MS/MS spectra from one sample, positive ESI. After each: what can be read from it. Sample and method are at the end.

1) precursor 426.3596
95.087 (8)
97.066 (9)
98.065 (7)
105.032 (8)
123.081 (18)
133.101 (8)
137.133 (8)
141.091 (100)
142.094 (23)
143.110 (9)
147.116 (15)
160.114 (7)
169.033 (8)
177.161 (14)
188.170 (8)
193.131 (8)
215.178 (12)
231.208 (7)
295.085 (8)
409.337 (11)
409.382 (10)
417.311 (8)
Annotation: Tentative composition C25H48NO4+. (p = 0.57). It comes off at 8.2 min.
Peak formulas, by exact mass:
  231.208: C17H27+ loss of C8H21NO4
  215.178: C16H23+
  177.161: C13H21+
  147.116: C11H15+
  141.091: C8H13O2+
  137.133: C10H17+
  133.101: C10H13+
  123.081: C8H11O+
  105.032: C7H5O+
  97.066: C6H9O+

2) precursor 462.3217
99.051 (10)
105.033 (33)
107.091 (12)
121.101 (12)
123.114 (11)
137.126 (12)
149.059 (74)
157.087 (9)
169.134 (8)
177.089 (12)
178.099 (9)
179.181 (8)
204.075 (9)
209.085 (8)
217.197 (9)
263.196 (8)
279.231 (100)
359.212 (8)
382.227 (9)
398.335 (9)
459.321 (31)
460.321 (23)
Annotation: Tentative composition C27H44NO5+. (p = 0.54). It comes off at 8.1 min.
Peak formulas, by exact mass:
  279.231: C18H31O2+ loss of C9H13NO3
  177.089: C11H13O2+
  149.059: C9H9O2+
  121.101: C9H13+
  105.033: C7H5O+

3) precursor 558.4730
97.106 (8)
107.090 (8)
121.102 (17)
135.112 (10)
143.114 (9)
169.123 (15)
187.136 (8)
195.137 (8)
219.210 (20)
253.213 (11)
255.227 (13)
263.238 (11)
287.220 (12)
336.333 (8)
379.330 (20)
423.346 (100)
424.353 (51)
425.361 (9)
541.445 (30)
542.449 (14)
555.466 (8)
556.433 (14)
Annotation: Tentative composition C32H64NO6+. This ion alone may not settle the call. (p = 0.56). It comes off at 9.4 min.
Peak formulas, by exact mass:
  541.445: C32H61O6+ loss of NH3
  425.361: C26H49O4+ loss of C6H15NO2
  287.220: C16H31O4+
  263.238: C18H31O+
  253.213: C16H29O2+
  219.210: C16H27+
  195.137: C12H19O2+
  169.123: C10H17O2+
  121.102: C9H13+

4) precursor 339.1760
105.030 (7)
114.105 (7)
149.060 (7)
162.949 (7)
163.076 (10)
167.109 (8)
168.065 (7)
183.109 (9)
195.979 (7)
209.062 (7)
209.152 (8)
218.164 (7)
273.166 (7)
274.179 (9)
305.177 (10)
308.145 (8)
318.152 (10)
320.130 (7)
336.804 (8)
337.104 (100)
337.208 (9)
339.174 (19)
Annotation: Tentative composition C16H28NaO6+. This ion alone may not settle the call. Much of the strong signal is not assigned to this ion. It comes off at 4.4 min.

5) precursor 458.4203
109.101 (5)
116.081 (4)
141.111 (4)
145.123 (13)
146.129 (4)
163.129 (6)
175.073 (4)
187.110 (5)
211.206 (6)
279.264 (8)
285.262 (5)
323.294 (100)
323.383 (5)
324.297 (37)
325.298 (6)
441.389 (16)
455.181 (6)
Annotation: Tentative composition C27H56NO4+. Much of the strong signal is not assigned to this ion. It comes off at 9.5 min.

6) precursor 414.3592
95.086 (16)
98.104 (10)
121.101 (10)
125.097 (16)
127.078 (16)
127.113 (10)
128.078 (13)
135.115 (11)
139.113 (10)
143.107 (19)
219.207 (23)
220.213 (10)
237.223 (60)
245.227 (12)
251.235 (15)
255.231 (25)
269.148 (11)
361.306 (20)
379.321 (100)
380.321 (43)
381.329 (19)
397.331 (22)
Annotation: Tentative composition C24H48NO4+. (p = 0.62). It comes off at 8.1 min.
Peak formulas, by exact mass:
  397.331: C24H45O4+ loss of NH3
  379.321: C24H43O3+ loss of H2O + NH3
  361.306: C24H41O2+ loss of 2 H2O + NH3
  255.231: C16H31O2+ loss of C8H17NO2
  251.235: C17H31O+ loss of C7H17NO3
  219.207: C16H27+ loss of C8H21NO4
  143.107: C8H15O2+
  139.113: C9H15O+
  135.115: C10H15+
  125.097: C8H13O+
  121.101: C9H13+
  95.086: C7H11+

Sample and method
Organism: Homo sapiens
MS platform: maXis
Preparation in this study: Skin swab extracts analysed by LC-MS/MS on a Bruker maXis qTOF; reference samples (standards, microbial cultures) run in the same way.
Material: skin swab
Study: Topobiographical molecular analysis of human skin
